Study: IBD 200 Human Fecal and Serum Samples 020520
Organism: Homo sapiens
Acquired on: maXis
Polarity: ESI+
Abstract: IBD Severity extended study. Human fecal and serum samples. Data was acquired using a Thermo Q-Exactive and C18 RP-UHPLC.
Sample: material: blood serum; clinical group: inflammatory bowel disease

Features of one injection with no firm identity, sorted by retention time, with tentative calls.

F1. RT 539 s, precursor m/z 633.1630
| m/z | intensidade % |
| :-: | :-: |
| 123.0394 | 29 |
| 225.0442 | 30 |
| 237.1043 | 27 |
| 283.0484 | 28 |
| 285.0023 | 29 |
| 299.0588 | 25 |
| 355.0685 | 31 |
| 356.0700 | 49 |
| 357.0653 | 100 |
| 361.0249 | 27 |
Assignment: Likely siloxane background ion. A better scan would help confirm this. Confidence 0.93.

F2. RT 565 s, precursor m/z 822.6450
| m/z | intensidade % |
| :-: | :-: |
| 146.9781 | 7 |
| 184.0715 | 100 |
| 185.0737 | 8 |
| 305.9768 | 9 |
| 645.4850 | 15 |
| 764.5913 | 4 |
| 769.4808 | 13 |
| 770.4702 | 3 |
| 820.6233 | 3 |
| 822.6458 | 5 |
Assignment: Likely the lipid PC O-40:5 (C48H88NO7P, [M+H]+). Confidence 0.76.

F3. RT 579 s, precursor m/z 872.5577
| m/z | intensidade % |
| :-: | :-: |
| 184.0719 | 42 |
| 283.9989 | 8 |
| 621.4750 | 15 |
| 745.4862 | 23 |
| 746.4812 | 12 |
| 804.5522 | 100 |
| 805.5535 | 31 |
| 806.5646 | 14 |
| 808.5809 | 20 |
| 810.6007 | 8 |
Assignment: A weak lead: PC 40:6, C48H84NO8P, [M+K]+. Confidence 0.55.

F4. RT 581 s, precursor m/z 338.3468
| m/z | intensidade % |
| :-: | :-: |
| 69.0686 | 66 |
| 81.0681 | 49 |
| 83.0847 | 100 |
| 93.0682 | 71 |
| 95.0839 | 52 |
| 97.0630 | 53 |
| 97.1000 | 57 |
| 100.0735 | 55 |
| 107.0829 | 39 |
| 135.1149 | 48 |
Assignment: C22H44NO+; most likely C22H43NO as [M+H]+. No structure assigned. Confidence 0.71.

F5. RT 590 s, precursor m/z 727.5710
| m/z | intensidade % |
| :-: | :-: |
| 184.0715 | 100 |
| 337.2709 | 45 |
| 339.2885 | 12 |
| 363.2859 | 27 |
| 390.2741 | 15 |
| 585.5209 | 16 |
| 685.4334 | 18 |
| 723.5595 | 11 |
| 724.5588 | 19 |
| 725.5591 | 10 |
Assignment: A weak lead: SM 36:3;O2, C41H79N2O6P, [M+H]+.

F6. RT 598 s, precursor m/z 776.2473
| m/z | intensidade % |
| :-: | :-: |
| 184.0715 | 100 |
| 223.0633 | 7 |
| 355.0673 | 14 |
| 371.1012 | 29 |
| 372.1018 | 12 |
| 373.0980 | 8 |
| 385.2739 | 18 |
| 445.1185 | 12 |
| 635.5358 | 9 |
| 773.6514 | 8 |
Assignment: Likely siloxane background ion. A better scan would help confirm this. Confidence 0.93.

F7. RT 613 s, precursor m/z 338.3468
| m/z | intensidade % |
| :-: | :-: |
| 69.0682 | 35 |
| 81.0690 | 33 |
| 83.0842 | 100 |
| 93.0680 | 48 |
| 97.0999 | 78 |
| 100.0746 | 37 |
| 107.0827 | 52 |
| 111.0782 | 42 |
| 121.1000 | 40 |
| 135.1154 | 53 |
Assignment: C22H44NO+; most likely C22H43NO as [M+H]+. No structure assigned. Likely class: Fatty Acyls. Confidence 0.95.

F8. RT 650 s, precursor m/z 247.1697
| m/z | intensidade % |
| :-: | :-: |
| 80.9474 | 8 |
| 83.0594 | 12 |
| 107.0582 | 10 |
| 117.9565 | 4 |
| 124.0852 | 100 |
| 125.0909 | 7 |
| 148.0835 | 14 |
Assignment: Best ion formula, uncertain: C12H19N6+. Confidence 0.74.

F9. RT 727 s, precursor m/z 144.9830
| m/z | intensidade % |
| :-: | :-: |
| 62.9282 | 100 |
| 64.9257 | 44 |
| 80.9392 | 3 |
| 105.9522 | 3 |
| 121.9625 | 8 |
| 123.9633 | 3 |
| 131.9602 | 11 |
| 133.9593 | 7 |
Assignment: Likely inorganic or metal-containing ion. Confidence 0.80.

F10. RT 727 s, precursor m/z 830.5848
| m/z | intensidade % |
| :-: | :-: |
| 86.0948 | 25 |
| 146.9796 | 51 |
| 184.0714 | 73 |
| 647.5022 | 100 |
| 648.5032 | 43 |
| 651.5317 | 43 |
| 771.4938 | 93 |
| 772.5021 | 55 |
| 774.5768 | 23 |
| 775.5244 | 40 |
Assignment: Best ion formula, uncertain: C45H85NO10P+.

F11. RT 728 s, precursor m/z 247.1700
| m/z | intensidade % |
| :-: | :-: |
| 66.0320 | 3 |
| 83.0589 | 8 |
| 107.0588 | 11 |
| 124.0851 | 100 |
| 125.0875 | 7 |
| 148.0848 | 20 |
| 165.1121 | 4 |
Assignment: Best ion formula, uncertain: C12H19N6+. Confidence 0.74.

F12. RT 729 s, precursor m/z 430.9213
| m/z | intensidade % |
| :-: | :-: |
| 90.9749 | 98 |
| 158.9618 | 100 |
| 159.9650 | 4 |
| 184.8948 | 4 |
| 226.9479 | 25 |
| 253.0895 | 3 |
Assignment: Likely inorganic or metal-containing ion. Confidence 0.80.

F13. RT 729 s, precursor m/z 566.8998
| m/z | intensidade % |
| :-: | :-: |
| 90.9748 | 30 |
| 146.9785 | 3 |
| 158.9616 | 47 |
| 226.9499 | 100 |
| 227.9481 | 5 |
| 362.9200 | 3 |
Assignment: Likely inorganic or metal-containing ion. Confidence 0.80.

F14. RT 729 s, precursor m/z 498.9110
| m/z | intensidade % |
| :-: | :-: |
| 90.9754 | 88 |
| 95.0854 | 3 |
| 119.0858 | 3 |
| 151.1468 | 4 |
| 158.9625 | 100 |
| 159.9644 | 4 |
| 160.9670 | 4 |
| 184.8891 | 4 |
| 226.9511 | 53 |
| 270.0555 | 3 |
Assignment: Likely inorganic or metal-containing ion. Confidence 0.80.

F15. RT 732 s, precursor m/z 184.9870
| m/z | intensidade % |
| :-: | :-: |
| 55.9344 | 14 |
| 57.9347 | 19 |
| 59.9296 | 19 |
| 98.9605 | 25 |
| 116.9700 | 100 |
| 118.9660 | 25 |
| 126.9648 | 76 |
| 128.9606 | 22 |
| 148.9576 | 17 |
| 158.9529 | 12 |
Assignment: Likely inorganic or metal-containing ion. Confidence 0.80.

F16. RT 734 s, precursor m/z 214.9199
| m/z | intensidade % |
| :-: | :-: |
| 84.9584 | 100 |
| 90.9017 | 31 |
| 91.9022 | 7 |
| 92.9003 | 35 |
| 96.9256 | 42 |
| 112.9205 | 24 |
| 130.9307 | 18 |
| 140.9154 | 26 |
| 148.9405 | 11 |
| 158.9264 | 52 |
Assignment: Likely inorganic or metal-containing ion. Confidence 0.80.
